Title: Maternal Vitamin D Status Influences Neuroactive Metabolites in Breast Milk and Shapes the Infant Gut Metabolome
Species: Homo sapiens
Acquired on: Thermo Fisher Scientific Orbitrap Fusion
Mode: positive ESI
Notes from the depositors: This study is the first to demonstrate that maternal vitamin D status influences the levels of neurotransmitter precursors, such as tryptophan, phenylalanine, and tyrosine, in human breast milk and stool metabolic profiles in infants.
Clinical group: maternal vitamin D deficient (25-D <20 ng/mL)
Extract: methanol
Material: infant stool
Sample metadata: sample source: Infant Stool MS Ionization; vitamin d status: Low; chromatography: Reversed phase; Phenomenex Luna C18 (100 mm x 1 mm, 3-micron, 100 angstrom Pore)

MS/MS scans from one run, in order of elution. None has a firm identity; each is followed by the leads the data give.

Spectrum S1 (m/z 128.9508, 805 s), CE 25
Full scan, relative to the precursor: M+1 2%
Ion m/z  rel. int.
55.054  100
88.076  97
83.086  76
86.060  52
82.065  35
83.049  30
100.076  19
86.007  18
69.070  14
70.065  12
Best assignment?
Formula: undetermined. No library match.

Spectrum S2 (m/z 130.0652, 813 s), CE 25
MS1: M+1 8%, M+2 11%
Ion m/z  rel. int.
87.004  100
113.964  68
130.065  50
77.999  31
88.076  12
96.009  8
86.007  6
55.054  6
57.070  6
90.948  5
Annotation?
Tentative composition C9H8N+. May be an in-source fragment. Much of the strong signal is not assigned to this ion.

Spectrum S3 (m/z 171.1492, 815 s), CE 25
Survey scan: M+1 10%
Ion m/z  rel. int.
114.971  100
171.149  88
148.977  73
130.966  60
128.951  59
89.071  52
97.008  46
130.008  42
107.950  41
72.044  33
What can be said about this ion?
Tentative composition C9H19N2O+. Much of the strong signal is not assigned to this ion.

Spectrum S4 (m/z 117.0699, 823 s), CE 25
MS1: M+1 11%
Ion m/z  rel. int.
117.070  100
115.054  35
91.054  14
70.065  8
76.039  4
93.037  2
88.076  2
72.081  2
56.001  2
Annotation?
Low-mass fragments fit 115.054 C9H7+, 91.054 C7H7+. Formula: undetermined. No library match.

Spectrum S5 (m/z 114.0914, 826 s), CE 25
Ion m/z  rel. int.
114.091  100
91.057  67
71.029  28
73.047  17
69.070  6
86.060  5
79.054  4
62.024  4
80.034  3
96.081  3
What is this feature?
Tentative composition C6H12NO+. The call may need more than this one scan. The spectrum may be mixed.

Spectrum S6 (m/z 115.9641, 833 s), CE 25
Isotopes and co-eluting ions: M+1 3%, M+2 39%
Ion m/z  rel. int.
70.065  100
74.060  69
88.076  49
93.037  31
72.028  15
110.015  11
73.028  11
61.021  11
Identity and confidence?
Formula: undetermined. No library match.

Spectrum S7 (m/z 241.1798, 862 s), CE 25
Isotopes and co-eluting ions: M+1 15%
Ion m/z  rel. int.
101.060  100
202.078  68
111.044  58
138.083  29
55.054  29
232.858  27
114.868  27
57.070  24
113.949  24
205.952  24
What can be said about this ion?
Likely formula C14H24O3 ([M+H]+, ion C14H25O3+). Much of the strong signal is not assigned to this ion.

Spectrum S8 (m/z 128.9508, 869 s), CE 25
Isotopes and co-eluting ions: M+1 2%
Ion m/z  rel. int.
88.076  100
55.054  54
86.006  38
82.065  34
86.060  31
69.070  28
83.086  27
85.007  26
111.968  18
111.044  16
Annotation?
Formula: undetermined. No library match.

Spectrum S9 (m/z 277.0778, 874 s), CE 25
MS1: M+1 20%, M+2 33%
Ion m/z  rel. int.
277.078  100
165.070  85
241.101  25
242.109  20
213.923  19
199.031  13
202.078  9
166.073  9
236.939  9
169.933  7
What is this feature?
Neutral losses: HCl to 241.101, C6H6 to 199.031. Formula candidates: C19H14Cl+ (score 0.92, explains 47%). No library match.

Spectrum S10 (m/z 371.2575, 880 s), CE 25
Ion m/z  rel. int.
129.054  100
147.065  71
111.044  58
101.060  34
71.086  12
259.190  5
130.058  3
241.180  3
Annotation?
Likely formula C24H36O4 ([M+H-H2O]+, ion C24H35O3+). Likely class: Benzene and substituted derivatives. This ion alone may not settle the call. Confidence 0.75. The spectrum may be mixed.

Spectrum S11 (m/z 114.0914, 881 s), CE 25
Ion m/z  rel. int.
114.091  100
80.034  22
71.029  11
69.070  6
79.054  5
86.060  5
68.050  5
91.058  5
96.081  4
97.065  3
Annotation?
Ion formula C6H12NO+; adduct and structure open. The spectrum may be mixed.

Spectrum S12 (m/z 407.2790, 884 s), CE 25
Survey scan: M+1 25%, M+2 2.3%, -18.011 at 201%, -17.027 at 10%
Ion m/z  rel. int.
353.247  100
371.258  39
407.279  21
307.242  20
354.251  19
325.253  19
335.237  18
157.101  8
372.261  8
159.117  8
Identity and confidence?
Neutral losses: 2 H2O to 371.258, 3 H2O to 353.247. [M+H]+ of C24H38O5, probably 3-alpha-7-beta-12-keto, CC(CCC(=O)O)C1CCC2C3C(O)CC4CC(O)CCC4(C)C3CC(=O)C12C. Likely class: Steroids and steroid derivatives. Confidence 0.71.
Chance of each structure for C24H38O5 [M+H]+: 3-alpha-7-beta-12-keto, CC(CCC(=O)O)C1CCC2C3C(O)CC4CC(O)CCC4(C)C3CC(=O)C12C 71%; something else 29%

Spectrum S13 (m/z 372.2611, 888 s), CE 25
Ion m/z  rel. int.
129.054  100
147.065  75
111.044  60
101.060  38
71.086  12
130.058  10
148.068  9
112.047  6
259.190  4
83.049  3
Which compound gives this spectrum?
Ion formula C24H35O3+; adduct and structure open. The selected precursor is its M+1 isotope peak. Confidence 0.97. The spectrum may be mixed.

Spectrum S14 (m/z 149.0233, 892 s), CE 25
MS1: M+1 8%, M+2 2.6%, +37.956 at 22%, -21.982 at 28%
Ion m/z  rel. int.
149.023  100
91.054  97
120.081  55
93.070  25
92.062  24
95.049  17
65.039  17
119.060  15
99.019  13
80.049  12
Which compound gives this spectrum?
Formula: undetermined. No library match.

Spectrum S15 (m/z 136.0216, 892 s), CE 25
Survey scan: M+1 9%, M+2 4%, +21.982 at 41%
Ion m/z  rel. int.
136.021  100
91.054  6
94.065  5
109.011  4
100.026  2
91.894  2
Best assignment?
Neutral losses: HCN to 109.011. Tentative composition C7H6NS+.

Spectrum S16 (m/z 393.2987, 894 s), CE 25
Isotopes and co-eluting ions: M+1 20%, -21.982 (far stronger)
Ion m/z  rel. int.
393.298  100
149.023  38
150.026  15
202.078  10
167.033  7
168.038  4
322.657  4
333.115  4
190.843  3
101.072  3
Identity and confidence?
Tentative composition C22H42NaO4+. This ion alone may not settle the call.

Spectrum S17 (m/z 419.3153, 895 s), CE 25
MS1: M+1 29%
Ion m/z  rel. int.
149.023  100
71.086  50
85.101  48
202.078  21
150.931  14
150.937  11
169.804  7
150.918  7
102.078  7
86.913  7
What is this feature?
Ion formula C26H43O4+; adduct and structure open. Likely class: Benzene and substituted derivatives. A better scan would help confirm this. Confidence 0.95.

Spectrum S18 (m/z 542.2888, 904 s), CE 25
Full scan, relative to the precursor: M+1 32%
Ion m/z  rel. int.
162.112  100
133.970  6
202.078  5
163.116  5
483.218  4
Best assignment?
Low-mass fragments fit 162.112 C7H16NO3+. Formula candidates: C26H44N3O7S+ (score 0.16, explains 63%). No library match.

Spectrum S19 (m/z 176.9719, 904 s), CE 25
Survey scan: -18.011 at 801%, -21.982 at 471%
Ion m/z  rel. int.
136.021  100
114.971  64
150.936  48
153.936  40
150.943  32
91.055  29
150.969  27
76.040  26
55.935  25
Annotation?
Reads as inorganic or metal-containing ion. Confidence 0.65.

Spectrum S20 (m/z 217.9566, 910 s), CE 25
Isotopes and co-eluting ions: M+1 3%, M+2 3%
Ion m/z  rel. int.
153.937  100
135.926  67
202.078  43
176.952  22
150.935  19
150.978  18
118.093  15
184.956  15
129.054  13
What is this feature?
Reads as inorganic or metal-containing ion. Confidence 0.80.

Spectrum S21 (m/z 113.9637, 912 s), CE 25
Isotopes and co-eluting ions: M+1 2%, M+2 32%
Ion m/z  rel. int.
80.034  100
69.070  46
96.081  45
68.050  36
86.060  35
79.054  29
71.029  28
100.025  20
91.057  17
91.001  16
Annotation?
Formula: undetermined. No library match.

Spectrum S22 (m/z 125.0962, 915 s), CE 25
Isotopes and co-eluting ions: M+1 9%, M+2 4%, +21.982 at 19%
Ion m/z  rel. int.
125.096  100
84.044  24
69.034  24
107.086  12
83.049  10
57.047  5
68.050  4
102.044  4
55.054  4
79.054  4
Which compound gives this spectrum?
Neutral losses: H2O to 107.086, C3H6 to 83.049, C2H6O to 79.054, C4H8 to 69.034. Tentative composition C8H13O+. The call may need more than this one scan. Confidence 0.83.
Chance of each structure for C8H12O [M+H]+: 3,5-Dimethyl-2-cyclohexen-1-one, CC1=CC(=O)CC(C)C1 18%; 3,4,4-Trimethyl-2-cyclopenten-1-one, CC1=CC(=O)CC1(C)C 5%; 3,5,5-trimethyl-2-cyclopenten-1-one, CC1=CC(=O)C(C)(C)C1 4%; 2-methylhepta-2,5-dien-4-one, CC=CC(=O)C=C(C)C 4%; 3,6-dimethylcyclohex-2-en-1-one, CC1=CC(=O)C(C)CC1 3%; something else 66%

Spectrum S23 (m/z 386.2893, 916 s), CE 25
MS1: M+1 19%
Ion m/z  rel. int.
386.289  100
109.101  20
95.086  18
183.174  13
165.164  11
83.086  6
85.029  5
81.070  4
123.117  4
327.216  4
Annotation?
Neutral losses: C3H9N to 327.216. Likely formula C21H39NO5 ([M+H]+, ion C21H40NO5+). Confidence 0.85.

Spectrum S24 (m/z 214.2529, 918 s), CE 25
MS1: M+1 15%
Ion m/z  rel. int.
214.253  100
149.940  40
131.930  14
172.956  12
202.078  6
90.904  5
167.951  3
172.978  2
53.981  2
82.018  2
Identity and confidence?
Tentative composition C14H32N+.

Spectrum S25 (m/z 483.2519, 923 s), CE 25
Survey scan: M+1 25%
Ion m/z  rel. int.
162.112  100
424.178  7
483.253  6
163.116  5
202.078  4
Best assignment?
Low-mass fragments fit 162.112 C7H16NO3+. Formula candidates: C24H39N2O6S+ (score 0.19, explains 78%). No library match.

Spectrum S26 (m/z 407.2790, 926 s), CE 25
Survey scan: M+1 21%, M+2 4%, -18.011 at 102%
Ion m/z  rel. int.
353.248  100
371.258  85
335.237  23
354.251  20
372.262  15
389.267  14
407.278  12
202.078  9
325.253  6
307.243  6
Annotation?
Neutral losses: H2O to 389.267, 2 H2O to 371.258, 3 H2O to 353.248. [M+H]+ of C24H38O5; probably 3-alpha-7-beta-12-keto, CC(CCC(=O)O)C1CCC2C3C(O)CC4CC(O)CCC4(C)C3CC(=O)C12C or a near isomer. Likely class: Steroids and steroid derivatives. Confidence 0.85.
Chance of each structure for C24H38O5 [M+H]+: 3-alpha-7-beta-12-keto, CC(CCC(=O)O)C1CCC2C3C(O)CC4CC(O)CCC4(C)C3CC(=O)C12C 31%; 3alpha,12beta-Dihydroxy-11-oxo-5beta-cholan-24-oic Acid, CC(CCC(=O)O)C1CCC2C3CCC4CC(O)CCC4(C)C3C(=O)C(O)C12C 4%; 3alpha,9alpha-Dihydroxy-11-oxo-5beta-cholan-24-oic Acid, CC(CCC(=O)O)C1CCC2C3CCC4CC(O)CCC4(C)C3(O)C(=O)CC12C 3%; CC(CCC(=O)O)C1CCC2C3C(O)C(=O)C4CC(O)CCC4(C)C3CCC12C 3%; something else 59%

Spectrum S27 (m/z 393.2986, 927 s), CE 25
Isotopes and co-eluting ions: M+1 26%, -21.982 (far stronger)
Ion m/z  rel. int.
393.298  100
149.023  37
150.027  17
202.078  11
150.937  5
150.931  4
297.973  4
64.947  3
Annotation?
Ion formula C22H42NaO4+; adduct and structure open. This ion alone may not settle the call.

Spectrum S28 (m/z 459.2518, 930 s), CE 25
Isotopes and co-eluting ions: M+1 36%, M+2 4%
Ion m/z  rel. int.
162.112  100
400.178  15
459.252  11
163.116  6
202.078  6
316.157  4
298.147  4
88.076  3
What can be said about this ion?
Neutral losses: C3H9N to 400.178. Low-mass fragments fit 162.112 C7H16NO3+. Formula candidates: C22H39N2O6S+ (score 0.24, explains 61%). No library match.

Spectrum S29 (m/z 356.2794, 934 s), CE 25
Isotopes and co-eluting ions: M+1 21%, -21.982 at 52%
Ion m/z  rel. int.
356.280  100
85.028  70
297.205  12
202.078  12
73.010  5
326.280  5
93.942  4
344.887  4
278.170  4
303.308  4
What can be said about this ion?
Neutral losses: C3H9N to 297.205. Tentative composition C20H38NO4+. Confidence 0.83.

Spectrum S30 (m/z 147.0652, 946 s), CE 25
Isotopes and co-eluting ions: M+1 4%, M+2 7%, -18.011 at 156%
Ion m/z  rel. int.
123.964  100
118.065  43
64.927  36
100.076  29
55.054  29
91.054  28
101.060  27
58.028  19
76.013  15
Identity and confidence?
Neutral losses: CH2O2 to 101.060. Ion formula C6H11O4+; adduct and structure open. Much of the strong signal is not assigned to this ion.

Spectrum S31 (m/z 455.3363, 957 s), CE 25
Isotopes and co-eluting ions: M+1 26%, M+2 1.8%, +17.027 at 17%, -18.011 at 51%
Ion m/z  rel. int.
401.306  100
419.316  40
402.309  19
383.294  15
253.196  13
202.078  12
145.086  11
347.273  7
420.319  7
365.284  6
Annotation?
Neutral losses: 2 H2O to 419.316, 3 H2O to 401.306. [M+H]+ of C26H46O6; a weak lead is 27-Norcholestanehexol, CC(CCC(O)C(O)CO)C1CCC2C3C(O)CC4CC(O)CCC4(C)C3CC(O)C12C or something close to it. Likely class: Steroids and steroid derivatives. Confidence 0.50.
Chance of each structure for C26H46O6 [M+H]+: 27-Norcholestanehexol, CC(CCC(O)C(O)CO)C1CCC2C3C(O)CC4CC(O)CCC4(C)C3CC(O)C12C 28%; CC(CC(O)C(O)CCO)C1CCC2C3C(O)CC4CC(O)CCC4(C)C3CC(O)C12C (in silico) 3%; something else 69%

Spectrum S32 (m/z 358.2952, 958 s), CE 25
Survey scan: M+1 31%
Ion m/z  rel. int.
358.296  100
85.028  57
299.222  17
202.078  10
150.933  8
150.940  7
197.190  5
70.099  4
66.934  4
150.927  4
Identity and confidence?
Neutral losses: C3H9N to 299.222. Ion formula C20H40NO4+; adduct and structure open. Likely class: Fatty Acyls. A better scan would help confirm this. Confidence 0.98.

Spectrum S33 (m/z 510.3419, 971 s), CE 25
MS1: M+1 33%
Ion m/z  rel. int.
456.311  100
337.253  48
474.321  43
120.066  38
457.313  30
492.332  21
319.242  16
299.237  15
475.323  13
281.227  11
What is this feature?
Neutral losses: H2O to 492.332, 2 H2O to 474.321, 3 H2O to 456.311. [M+H]+ of C28H47NO7; probably Thr-CA, CC(O)C(NC(=O)CCC(C)C1CCC2C3C(O)CC4CC(O)CCC4(C)C3CC(O)C12C)C(=O)O or a near isomer. Likely class: Steroids and steroid derivatives. Confidence 0.89.

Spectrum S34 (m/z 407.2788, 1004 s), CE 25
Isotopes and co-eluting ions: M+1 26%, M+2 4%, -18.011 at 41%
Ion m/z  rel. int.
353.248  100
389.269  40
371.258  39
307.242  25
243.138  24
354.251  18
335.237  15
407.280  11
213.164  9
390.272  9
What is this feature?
Neutral losses: H2O to 389.269, 2 H2O to 371.258, 3 H2O to 353.248. [M+H]+ of C24H38O5; probably 3-alpha-7-beta-12-keto, CC(CCC(=O)O)C1CCC2C3C(O)CC4CC(O)CCC4(C)C3CC(=O)C12C or a near isomer. Likely class: Steroids and steroid derivatives. Confidence 0.86.
Chance of each structure for C24H38O5 [M+H]+: 3-alpha-7-beta-12-keto, CC(CCC(=O)O)C1CCC2C3C(O)CC4CC(O)CCC4(C)C3CC(=O)C12C 34%; 3alpha,12beta-Dihydroxy-11-oxo-5beta-cholan-24-oic Acid, CC(CCC(=O)O)C1CCC2C3CCC4CC(O)CCC4(C)C3C(=O)C(O)C12C 5%; CC(CCC(=O)O)C1CC(=O)C2C3CCC4CC(O)CCC4(C)C3CC(O)C12C 4%; something else 57%
